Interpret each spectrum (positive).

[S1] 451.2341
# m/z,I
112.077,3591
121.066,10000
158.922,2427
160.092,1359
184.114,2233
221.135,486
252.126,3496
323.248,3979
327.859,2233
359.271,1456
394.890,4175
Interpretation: Tentative composition C25H31N4O4+. This ion alone may not settle the call. Observed at 3.6 min.
Peak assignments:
  112.077 = C6H10NO+
  121.066 = C8H9O+
  184.114 = C13H14N+
  221.135 = C17H17+
  323.248 = C22H31N2+

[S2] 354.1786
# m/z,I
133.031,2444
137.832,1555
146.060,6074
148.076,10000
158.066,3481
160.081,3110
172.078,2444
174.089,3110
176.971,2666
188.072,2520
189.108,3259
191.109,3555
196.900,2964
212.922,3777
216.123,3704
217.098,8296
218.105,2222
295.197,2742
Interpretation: Likely CCOc1ccc(NC(=O)N2CC3CC(C2)c2cccc(=O)n2C3)cc1 or a close isomer (C20H23N3O3, [M+H]+). Observed at 3.6 min.
Possible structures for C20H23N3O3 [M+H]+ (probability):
  CCOc1ccc(NC(=O)N2CC3CC(C2)c2cccc(=O)n2C3)cc1: 0.38
  CCOc1ccccc1NC(=O)N1CC2CC(C1)c1cccc(=O)n1C2: 0.13
  not listed: 0.49
Peak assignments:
  146.060 = C9H8NO+
  148.076 = C9H10NO+
  172.078 = C11H10NO+
  174.089 = C6H12N3O3+
  188.072 = C11H10NO2+
  191.109 = C12H15O2+
  217.098 = C12H13N2O2+

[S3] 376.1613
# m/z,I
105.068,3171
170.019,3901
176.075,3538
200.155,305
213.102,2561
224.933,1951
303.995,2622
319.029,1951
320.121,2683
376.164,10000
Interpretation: The ion is C20H23N3NaO3+. This ion alone may not settle the call. Some main peaks are unassigned, so the spectrum may be mixed. Observed at 3.7 min.

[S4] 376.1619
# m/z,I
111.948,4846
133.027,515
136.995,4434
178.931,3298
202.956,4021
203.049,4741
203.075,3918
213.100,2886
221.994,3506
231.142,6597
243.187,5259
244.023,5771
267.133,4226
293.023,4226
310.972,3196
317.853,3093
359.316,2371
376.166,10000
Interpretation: The ion is C20H23N3NaO3+. This ion alone may not settle the call. Observed at 3.7 min.

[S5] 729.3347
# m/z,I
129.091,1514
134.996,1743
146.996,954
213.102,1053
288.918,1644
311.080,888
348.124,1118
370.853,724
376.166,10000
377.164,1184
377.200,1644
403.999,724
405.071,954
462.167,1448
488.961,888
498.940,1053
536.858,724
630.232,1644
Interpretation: [2M+Na]+ of C20H23N3O3; a weak lead is CCOc1ccc(NC(=O)N2CC3CC(C2)c2cccc(=O)n2C3)cc1 or something close to it. This ion alone may not settle the call. Observed at 3.7 min.
Peak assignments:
  129.091 = C7H13O2+
  630.232 = C34H33N5NaO6+ (C6H13N lost)

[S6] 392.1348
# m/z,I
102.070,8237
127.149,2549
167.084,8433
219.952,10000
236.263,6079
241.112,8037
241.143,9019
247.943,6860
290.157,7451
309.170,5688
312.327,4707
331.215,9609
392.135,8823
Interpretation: Tentative composition C20H23KN3O3+. This ion alone may not settle the call. Observed at 3.8 min.

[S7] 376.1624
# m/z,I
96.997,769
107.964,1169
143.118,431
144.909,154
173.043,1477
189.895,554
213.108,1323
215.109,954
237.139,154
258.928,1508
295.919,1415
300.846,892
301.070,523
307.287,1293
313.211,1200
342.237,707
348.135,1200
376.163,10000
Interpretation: Tentative composition C20H23N3NaO3+. This ion alone may not settle the call. Observed at 3.8 min.

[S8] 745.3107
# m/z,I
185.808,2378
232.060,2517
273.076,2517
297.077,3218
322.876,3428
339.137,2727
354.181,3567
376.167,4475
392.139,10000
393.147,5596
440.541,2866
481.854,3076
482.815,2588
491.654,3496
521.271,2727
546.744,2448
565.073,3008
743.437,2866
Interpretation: Tentative formulas, best first: C49H45O7+ 0.14. Observed at 3.8 min.

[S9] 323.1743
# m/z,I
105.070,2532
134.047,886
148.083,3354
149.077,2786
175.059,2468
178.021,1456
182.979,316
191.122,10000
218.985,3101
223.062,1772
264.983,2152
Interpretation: Tentative composition C20H23N2O2+. Some main peaks are unassigned, so the spectrum may be mixed. Observed at 3.9 min.

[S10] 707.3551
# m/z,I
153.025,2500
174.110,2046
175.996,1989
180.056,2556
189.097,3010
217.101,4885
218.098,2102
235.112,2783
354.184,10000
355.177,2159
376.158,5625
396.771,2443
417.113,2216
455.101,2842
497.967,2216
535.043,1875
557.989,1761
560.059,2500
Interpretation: Tentative composition C40H47N6O6+. This ion alone may not settle the call. Observed at 3.9 min.
Peak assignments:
  175.996 = C3H2N3O6+
  180.056 = C11H6N3+
  189.097 = C6H13N4O3+
  217.101 = C17H13+
  218.098 = C16H12N+
  235.112 = C17H15O+
  455.101 = C24H15N4O6+

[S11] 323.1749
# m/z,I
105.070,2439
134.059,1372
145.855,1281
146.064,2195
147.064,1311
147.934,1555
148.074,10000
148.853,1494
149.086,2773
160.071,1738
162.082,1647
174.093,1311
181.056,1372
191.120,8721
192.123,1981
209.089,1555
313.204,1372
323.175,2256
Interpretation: The ion is C20H23N2O2+. Some main peaks are unassigned, so the spectrum may be mixed. Observed at 3.9 min.

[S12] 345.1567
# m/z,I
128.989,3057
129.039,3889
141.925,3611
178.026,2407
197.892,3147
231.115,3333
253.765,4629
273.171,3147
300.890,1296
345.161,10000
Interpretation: The ion is C20H22N2NaO2+. This ion alone may not settle the call. Some main peaks are unassigned, so the spectrum may be mixed. Observed at 3.9 min.

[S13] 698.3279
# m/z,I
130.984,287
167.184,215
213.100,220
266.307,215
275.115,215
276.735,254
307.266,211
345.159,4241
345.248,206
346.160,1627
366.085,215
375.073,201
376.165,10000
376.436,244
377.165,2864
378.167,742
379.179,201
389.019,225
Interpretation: Tentative formulas, best first: C34H53NO12P+ 0.17. Observed at 4.0 min.

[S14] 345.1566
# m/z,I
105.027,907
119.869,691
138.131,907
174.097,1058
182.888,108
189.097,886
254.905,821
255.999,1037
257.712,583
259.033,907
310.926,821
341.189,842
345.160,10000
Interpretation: The ion is C20H22N2NaO2+. This ion alone may not settle the call. Observed at 4.0 min.

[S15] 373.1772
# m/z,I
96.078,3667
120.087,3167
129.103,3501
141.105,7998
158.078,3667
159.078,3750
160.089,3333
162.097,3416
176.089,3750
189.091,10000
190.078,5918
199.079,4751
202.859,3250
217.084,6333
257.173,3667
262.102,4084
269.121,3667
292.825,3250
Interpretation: Likely formula C20H24N2O5 ([M+H]+, ion C20H25N2O5+). Observed at 4.0 min.

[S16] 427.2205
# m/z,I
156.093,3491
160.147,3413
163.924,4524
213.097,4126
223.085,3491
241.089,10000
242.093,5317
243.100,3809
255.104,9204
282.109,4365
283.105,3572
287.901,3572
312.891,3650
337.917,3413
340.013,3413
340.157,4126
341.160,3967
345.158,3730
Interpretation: [M+H]+ of C24H30N2O5; a weak lead is Cc1coc2c(C)c3oc(=O)c(CCC(=O)NCCCN4CCOCC4)c(C)c3cc12 or something close to it. Observed at 4.0 min.
Possible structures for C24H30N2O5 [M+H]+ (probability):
  Cc1coc2c(C)c3oc(=O)c(CCC(=O)NCCCN4CCOCC4)c(C)c3cc12: 0.43
  Cc1oc2cc3oc(=O)c(CCC(=O)NCCCN4CCOCC4)c(C)c3cc2c1C: 0.25
  not listed: 0.32
Peak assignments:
  223.085 = C14H11N2O+
  241.089 = C15H13O3+
  255.104 = C16H15O3+
  283.105 = C16H15N2O3+
  340.157 = C20H22NO4+ (C4H9NO lost)

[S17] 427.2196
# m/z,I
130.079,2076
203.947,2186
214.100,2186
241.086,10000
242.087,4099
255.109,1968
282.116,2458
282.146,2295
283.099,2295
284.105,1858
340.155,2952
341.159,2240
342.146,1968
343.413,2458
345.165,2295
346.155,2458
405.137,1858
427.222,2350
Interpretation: [M+H]+ of C24H30N2O5; a weak lead is Cc1coc2c(C)c3oc(=O)c(CCC(=O)NCCCN4CCOCC4)c(C)c3cc12 or something close to it. Observed at 4.0 min.
Possible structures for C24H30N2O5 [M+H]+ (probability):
  Cc1coc2c(C)c3oc(=O)c(CCC(=O)NCCCN4CCOCC4)c(C)c3cc12: 0.39
  Cc1oc2cc3oc(=O)c(CCC(=O)NCCCN4CCOCC4)c(C)c3cc2c1C: 0.11
  not listed: 0.50
Peak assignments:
  241.086 = C15H13O3+
  282.116 = C17H16NO3+
  283.099 = C17H15O4+
  340.155 = C20H22NO4+ (C4H9NO lost)
  427.222 = precursor

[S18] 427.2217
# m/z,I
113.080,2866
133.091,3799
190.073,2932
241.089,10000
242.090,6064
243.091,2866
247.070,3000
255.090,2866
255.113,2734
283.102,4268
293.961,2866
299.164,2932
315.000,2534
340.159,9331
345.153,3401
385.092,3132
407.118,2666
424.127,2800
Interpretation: [M+H]+ of C24H30N2O5; a weak lead is Cc1oc2cc3oc(=O)c(CCC(=O)NCCCN4CCOCC4)c(C)c3cc2c1C or something close to it. Observed at 4.1 min.
Possible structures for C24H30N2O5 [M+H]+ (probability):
  Cc1coc2c(C)c3oc(=O)c(CCC(=O)NCCCN4CCOCC4)c(C)c3cc12: 0.30
  Cc1oc2cc3oc(=O)c(CCC(=O)NCCCN4CCOCC4)c(C)c3cc2c1C: 0.30
  Cc1oc2c(c(C)cc3oc(=O)c(CC(=O)NCCCN4CCOCC4)c(C)c32)c1C: 0.05
  not listed: 0.35
Peak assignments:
  190.073 = C7H12NO5+
  241.089 = C15H13O3+
  247.070 = C12H11N2O4+
  255.113 = C15H15N2O2+
  345.153 = C23H21O3+ (CH10N2O2 lost)

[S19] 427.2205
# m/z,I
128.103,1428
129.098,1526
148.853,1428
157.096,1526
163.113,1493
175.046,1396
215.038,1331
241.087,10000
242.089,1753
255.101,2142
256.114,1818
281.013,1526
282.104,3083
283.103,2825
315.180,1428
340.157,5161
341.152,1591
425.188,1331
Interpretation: [M+H]+ of C24H30N2O5; a weak lead is Cc1oc2cc3oc(=O)c(CCC(=O)NCCCN4CCOCC4)c(C)c3cc2c1C or something close to it. Observed at 4.1 min.
Possible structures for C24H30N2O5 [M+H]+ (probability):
  Cc1oc2cc3oc(=O)c(CCC(=O)NCCCN4CCOCC4)c(C)c3cc2c1C: 0.21
  Cc1coc2c(C)c3oc(=O)c(CCC(=O)NCCCN4CCOCC4)c(C)c3cc12: 0.12
  not listed: 0.67
Peak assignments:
  157.096 = C7H13N2O2+
  163.113 = C11H15O+
  241.087 = C15H13O3+
  340.157 = C20H22NO4+ (C4H9NO lost)

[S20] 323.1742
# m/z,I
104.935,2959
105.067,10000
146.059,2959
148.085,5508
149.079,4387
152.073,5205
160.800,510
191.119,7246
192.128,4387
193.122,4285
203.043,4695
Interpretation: Likely O=C(CCc1ccccc1)N1CC2CC(C1)c1cccc(=O)n1C2 or a close isomer (C20H22N2O2, [M+H]+). Observed at 4.3 min.
Possible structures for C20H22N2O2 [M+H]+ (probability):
  O=C(CCc1ccccc1)N1CC2CC(C1)c1cccc(=O)n1C2: 0.20
  Cc1cccc(CC(=O)N2CC3CC(C2)c2cccc(=O)n2C3)c1: 0.06
  not listed: 0.74
Peak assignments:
  105.067 = C3H9N2O2+
  146.059 = C9H8NO+
  191.119 = C11H15N2O+
  193.122 = C12H17O2+

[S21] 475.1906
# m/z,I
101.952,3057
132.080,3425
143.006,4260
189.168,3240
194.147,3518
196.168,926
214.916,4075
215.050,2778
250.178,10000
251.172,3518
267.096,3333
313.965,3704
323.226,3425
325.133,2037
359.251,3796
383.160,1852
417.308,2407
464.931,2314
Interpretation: Tentative composition C24H28N4NaO5+. This ion alone may not settle the call. Observed at 4.7 min.

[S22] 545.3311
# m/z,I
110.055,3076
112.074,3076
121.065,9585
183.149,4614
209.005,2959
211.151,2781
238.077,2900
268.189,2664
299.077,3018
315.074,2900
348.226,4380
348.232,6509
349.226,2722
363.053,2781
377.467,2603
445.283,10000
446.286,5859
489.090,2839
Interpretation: Likely COc1ccc(CNC(=O)C(NC(=O)C2CCN(C(=O)C3CCCN3C(=O)OC(C)(C)C)CC2)C(C)C)cc1 or a close isomer (C29H44N4O6, [M+H]+). Observed at 4.7 min.
Possible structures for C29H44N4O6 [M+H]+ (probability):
  COc1ccc(CNC(=O)C(NC(=O)C2CCN(C(=O)C3CCCN3C(=O)OC(C)(C)C)CC2)C(C)C)cc1: 0.43
  COc1ccccc1CNC(=O)C(NC(=O)C1CCN(C(=O)C2CCCN2C(=O)OC(C)(C)C)CC1)C(C)C: 0.21
  not listed: 0.36
Peak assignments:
  121.065 = C8H9O+
  183.149 = C10H19N2O+
  299.077 = C14H11N4O4+
  445.283 = C24H37N4O4+

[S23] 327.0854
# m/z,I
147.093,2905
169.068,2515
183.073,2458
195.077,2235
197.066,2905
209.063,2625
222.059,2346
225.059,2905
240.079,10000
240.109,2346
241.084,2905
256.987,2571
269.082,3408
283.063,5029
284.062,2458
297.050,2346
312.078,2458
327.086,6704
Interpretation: Unknown. Observed at 4.7 min.

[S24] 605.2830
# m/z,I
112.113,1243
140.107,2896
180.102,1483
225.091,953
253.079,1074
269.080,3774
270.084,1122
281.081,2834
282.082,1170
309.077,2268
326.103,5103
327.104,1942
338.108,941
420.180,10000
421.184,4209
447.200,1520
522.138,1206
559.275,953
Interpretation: Fragments with one fitting formula: 112.113 C7H14N+. Tentative formulas, best first: C34H41N2O8+ 0.11. Observed at 4.9 min.

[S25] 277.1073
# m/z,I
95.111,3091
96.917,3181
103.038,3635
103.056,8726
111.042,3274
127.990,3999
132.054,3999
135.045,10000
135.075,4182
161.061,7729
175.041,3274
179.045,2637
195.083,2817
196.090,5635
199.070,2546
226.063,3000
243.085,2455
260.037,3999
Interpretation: Tentatively 7,8-dihydromethysticin, COC1=CC(=O)OC(CCc2ccc3c(c2)OCO3)C1 (C15H16O5, [M+H]+). Class: Kavalactones. Observed at 4.9 min.
Possible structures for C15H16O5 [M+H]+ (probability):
  7,8-dihydromethysticin, COC1=CC(=O)OC(CCc2ccc3c(c2)OCO3)C1: 0.56
  7-(1,3-benzodioxol-5-yl)-3-methoxyhepta-2,4-dienoic acid, COC(C=CCCc1ccc2c(c1)OCO2)=CC(=O)O: 0.06
  not listed: 0.38
Peak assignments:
  103.038 = C4H7O3+
  103.056 = C8H7+
  135.045 = C8H7O2+
  161.061 = C10H9O2+
  175.041 = C10H7O3+
  195.083 = C14H11O+ (CH6O4 lost)

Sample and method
Instrument: maXis
Material: natural product library compound MLS001142796
Method: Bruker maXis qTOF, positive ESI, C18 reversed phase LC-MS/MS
Run type: standard
Title: NIH Natural Products Library
MassIVE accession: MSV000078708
